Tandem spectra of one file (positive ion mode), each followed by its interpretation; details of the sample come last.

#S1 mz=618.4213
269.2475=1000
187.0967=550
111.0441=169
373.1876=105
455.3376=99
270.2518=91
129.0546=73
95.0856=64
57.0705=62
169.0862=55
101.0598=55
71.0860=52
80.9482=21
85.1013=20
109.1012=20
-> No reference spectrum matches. Tentative formulas, best first: C32H60NO10+ 0.62. The first would be C32H56O10 as [M+NH4]+. Assuming C32H60NO10+: main product ions: 455.3376 C26H47O6+, 373.1876 C18H29O8+, 269.2475 C17H33O2+, 187.0967 C9H15O4+, 169.0862 C9H13O3+, 129.0546 C6H9O3+, 111.0441 C6H7O2+, 101.0598 C5H9O2+, 95.0856 C7H11+, 71.0860 C5H11+, 57.0705 C4H9+. Retention time: 343 s.

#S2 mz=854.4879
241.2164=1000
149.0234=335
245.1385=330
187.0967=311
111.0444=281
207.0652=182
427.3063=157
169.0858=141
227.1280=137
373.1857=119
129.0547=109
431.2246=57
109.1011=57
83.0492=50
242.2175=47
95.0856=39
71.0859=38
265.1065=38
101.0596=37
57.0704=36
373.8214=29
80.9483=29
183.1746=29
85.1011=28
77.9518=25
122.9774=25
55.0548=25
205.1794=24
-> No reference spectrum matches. No confident formula. Fragments with one fitting formula: 111.0444 C6H7O2+, 109.1011 C8H13+. Retention time: 344 s.

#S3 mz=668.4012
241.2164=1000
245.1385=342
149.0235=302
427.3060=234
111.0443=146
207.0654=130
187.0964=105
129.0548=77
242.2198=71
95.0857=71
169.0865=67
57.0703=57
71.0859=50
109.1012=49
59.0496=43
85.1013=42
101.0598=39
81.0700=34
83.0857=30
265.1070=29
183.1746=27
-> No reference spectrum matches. Tentative formulas, best first: C35H58NO11+ 0.39. Fragments with one fitting formula: 95.0857 C7H11+, 71.0859 C5H11+, 57.0703 C4H9+. Retention time: 335 s.

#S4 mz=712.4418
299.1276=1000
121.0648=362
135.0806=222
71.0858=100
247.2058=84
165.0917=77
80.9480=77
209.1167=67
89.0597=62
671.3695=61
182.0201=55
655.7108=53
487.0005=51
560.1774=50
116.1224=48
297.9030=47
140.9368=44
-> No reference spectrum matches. Tentative formulas, best first: C41H62NO9+ 0.26. Fragments with one fitting formula: 89.0597 C4H9O2+, 71.0858 C5H11+. Retention time: 337 s.

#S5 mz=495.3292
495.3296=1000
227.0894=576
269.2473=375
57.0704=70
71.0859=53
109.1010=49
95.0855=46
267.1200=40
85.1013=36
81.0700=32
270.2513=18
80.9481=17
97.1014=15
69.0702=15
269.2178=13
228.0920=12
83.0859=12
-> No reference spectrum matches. Tentative formulas, best first: C26H48NaO7+ 0.11. Fragments with one fitting formula: 109.1010 C8H13+, 95.0855 C7H11+, 85.1013 C6H13+, 81.0700 C6H9+, 71.0859 C5H11+, 57.0704 C4H9+. Retention time: 341 s.

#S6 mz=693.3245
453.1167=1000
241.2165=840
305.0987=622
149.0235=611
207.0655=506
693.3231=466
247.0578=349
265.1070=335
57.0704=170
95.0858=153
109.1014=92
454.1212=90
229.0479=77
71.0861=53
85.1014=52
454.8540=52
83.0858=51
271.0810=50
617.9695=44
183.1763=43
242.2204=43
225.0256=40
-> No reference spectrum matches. Tentative formulas, best first: C37H50NaO11+ 0.14. Fragments with one fitting formula: 109.1014 C8H13+, 95.0858 C7H11+, 85.1014 C6H13+, 83.0858 C6H11+, 71.0861 C5H11+, 57.0704 C4H9+. Retention time: 340 s.

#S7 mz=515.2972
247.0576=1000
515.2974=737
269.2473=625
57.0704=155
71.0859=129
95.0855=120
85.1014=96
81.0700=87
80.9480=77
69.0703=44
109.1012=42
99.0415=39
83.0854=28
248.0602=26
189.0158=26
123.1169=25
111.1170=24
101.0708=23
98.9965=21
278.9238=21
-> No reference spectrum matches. Tentative formulas, best first: C28H44NaO7+ 0.19. Fragments with one fitting formula: 95.0855 C7H11+, 85.1014 C6H13+, 81.0700 C6H9+, 71.0859 C5H11+, 57.0704 C4H9+. Retention time: 347 s.

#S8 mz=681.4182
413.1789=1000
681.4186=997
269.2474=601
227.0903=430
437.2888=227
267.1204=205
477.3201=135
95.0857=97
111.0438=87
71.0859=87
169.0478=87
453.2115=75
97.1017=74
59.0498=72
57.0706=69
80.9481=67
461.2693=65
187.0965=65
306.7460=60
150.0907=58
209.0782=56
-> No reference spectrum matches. Tentative formulas, best first: C35H62NaO11+ 0.12. Fragments with one fitting formula: 97.1017 C7H13+, 95.0857 C7H11+, 71.0859 C5H11+, 59.0498 C3H7O+, 57.0706 C4H9+. Retention time: 350 s.

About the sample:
Source given for the study: environmental samples
MS platform: Q Exactive
Preparation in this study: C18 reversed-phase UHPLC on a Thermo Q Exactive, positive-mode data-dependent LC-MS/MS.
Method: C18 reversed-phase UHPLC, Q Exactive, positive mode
Study: EMP 500 Metabolomics
